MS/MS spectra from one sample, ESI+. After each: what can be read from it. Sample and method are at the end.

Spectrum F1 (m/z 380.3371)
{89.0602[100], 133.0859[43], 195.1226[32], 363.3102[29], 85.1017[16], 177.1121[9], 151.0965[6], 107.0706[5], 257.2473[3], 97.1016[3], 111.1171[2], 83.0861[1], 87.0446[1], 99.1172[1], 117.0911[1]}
[M+NH4]+ of C20H42O5; probably 3,6,9,12-Tetraoxatetracosan-1-ol, CCCCCCCCCCCCOCCOCCOCCOCCO or a near isomer. Likely class: Organooxygen compounds. It comes off at 653 s.
Candidates for C20H42O5 [M+NH4]+, with the chance of each: 3,6,9,12-Tetraoxatetracosan-1-ol, CCCCCCCCCCCCOCCOCCOCCOCCO 0.83; 2-[2-[2-[2-(3-methylundecoxy)ethoxy]ethoxy]ethoxy]ethanol, CCCCCCCCC(C)CCOCCOCCOCCOCCO 0.06; not listed 0.11
Fragment ions: 85.1017 C6H13+; 107.0706 C4H11O3+; 151.0965 C6H15O4+; 195.1226 C8H19O5+ (loss of C12H27N)

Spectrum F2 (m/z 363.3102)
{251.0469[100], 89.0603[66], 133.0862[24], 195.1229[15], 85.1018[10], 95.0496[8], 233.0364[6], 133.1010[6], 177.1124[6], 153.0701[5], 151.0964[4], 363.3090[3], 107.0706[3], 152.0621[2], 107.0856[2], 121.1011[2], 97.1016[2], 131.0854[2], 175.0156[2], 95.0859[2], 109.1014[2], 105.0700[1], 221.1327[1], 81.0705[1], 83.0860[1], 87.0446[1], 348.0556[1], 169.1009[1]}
Ion formula C20H43O5+; adduct and structure open. Likely class: Organooxygen compounds. It comes off at 654 s.
Fragment ions: 85.1018 C6H13+; 95.0496 C6H7O+; 151.0964 C6H15O4+; 195.1229 C8H19O5+ (loss of C12H24); 363.3090 C20H43O5+ (precursor)

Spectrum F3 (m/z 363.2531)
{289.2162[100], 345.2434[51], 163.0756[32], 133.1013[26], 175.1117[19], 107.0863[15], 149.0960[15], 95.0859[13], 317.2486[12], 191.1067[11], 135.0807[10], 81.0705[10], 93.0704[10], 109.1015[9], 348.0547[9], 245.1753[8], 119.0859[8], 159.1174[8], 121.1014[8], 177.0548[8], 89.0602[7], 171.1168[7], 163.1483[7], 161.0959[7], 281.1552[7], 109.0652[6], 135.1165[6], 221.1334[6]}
Ion C22H35O4+, likely [M+H]+ of C22H34O4; structure open. It comes off at 658 s.
Fragment ions: 81.0705 C6H9+; 93.0704 C7H9+; 95.0859 C7H11+; 107.0863 C8H11+; 109.0652 C7H9O+; 109.1015 C8H13+; 119.0859 C9H11+; 121.1014 C9H13+; 135.0807 C9H11O+; 135.1165 C10H15+; 149.0960 C10H13O+; 159.1174 C12H15+; 161.0959 C11H13O+; 163.0756 C10H11O2+; 163.1483 C12H19+; 171.1168 C13H15+ (loss of C9H20O4); 175.1117 C12H15O+ (loss of C10H20O3); 177.0548 C10H9O3+ (loss of C12H26O); 191.1067 C12H15O2+ (loss of C10H20O2); 245.1753 C13H25O4+ (loss of C9H10); 289.2162 C19H29O2+ (loss of C3H6O2); 317.2486 C21H33O2+ (loss of CH2O2); 345.2434 C22H33O3+ (loss of H2O)

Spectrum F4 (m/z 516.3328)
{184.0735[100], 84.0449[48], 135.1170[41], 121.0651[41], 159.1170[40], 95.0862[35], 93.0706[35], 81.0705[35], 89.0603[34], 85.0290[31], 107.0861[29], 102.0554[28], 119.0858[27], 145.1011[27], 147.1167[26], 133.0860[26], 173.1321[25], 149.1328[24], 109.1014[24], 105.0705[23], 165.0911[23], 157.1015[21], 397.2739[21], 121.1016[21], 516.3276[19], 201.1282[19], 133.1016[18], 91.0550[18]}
Tentative formulas, best first: C30H46NO6+ 0.80. If C30H46NO6+: assigned ions: 397.2739 C26H37O3+, 201.1282 C14H17O+, 173.1321 C13H17+, 165.0911 C10H13O2+, 159.1170 C12H15+, 157.1015 C12H13+, 149.1328 C11H17+, 147.1167 C11H15+, 135.1170 C10H15+, 121.1016 C9H13+, 121.0651 C8H9O+, 119.0858 C9H11+, 109.1014 C8H13+, 107.0861 C8H11+, 105.0705 C8H9+, 102.0554 C4H8NO2+, 95.0862 C7H11+, 93.0706 C7H9+, 91.0550 C7H7+, 85.0290 C4H5O2+, 84.0449 C4H6NO+, 81.0705 C6H9+. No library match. It comes off at 650 s.

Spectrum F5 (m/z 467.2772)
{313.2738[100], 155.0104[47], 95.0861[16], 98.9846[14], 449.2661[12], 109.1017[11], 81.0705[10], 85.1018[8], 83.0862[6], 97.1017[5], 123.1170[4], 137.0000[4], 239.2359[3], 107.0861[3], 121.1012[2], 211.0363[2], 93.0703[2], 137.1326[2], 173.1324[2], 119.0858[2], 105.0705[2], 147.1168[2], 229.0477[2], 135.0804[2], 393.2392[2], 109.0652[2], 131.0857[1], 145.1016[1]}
Best ion formula, uncertain: C22H44O8P+. It comes off at 656 s.

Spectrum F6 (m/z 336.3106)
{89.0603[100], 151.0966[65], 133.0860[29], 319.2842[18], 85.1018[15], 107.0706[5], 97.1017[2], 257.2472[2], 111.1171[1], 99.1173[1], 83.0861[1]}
[M+NH4]+ of C18H38O4; probably Triethylene Glycol Monododecyl Ether, CCCCCCCCCCCCOCCOCCOCCO or a near isomer. Likely class: Organooxygen compounds. It comes off at 654 s.
Candidates for C18H38O4 [M+NH4]+, with the chance of each: Triethylene Glycol Monododecyl Ether, CCCCCCCCCCCCOCCOCCOCCO 0.72; 2-[2-[2-(10-methylundecoxy)ethoxy]ethoxy]ethanol, CC(C)CCCCCCCCCOCCOCCOCCO 0.06; 2-[2-[2-(3-methylundecoxy)ethoxy]ethoxy]ethanol, CCCCCCCCC(C)CCOCCOCCOCCO 0.05; 2-[2-[2-(9-methylundecoxy)ethoxy]ethoxy]ethanol, CCC(C)CCCCCCCCOCCOCCOCCO 0.04; 2-[2-[2-(5-methylundecoxy)ethoxy]ethoxy]ethanol, CCCCCCC(C)CCCCOCCOCCOCCO 0.03; not listed 0.10
Fragment ions: 85.1018 C6H13+; 107.0706 C4H11O3+; 151.0966 C6H15O4+ (loss of C12H27N)

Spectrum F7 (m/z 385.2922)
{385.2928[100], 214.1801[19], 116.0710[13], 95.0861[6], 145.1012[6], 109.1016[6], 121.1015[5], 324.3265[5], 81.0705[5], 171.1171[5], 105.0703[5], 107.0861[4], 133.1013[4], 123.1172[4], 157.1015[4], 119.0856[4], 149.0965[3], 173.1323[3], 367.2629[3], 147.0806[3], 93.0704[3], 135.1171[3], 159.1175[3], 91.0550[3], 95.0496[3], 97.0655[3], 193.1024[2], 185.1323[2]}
Ion formula C20H42NaO5+; adduct and structure open. Likely class: Organooxygen compounds. This ion alone may not settle the call. It comes off at 654 s.
Fragment ions: 81.0705 C6H9+; 91.0550 C7H7+; 93.0704 C7H9+; 95.0496 C6H7O+; 95.0861 C7H11+; 97.0655 C6H9O+; 105.0703 C8H9+; 107.0861 C8H11+; 109.1016 C8H13+; 119.0856 C9H11+; 121.1015 C9H13+; 123.1172 C9H15+; 135.1171 C10H15+; 149.0965 C10H13O+; 159.1175 C12H15+; 173.1323 C13H17+; 385.2928 C20H42NaO5+ (precursor)

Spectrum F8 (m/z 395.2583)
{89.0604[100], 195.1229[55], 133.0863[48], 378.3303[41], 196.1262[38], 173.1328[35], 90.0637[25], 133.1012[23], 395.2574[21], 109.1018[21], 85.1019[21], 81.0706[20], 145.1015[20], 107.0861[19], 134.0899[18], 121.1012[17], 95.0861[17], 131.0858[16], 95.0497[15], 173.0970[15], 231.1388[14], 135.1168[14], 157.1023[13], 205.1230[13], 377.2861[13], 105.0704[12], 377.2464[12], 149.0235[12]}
Best ion formula, uncertain: C26H35O3+. It comes off at 657 s.
Fragment ions: 81.0706 C6H9+; 85.1019 C6H13+; 95.0497 C6H7O+; 95.0861 C7H11+; 105.0704 C8H9+; 107.0861 C8H11+; 109.1018 C8H13+; 121.1012 C9H13+; 131.0858 C10H11+; 135.1168 C10H15+; 149.0235 C8H5O3+; 157.1023 C12H13+; 173.0970 C12H13O+; 173.1328 C13H17+; 196.1262 C15H16+•; 205.1230 C13H17O2+ (loss of C13H18O); 231.1388 C15H19O2+ (loss of C11H16O); 395.2574 C26H35O3+ (precursor)

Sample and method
Source given for the study: environmental samples
Mass spectrometer: Q Exactive
Study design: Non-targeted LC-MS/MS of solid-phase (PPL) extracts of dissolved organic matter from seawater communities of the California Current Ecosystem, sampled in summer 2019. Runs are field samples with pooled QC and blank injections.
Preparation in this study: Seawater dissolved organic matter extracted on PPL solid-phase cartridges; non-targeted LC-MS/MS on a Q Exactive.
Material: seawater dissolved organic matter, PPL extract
Extract: PPL solid-phase extraction
Setting: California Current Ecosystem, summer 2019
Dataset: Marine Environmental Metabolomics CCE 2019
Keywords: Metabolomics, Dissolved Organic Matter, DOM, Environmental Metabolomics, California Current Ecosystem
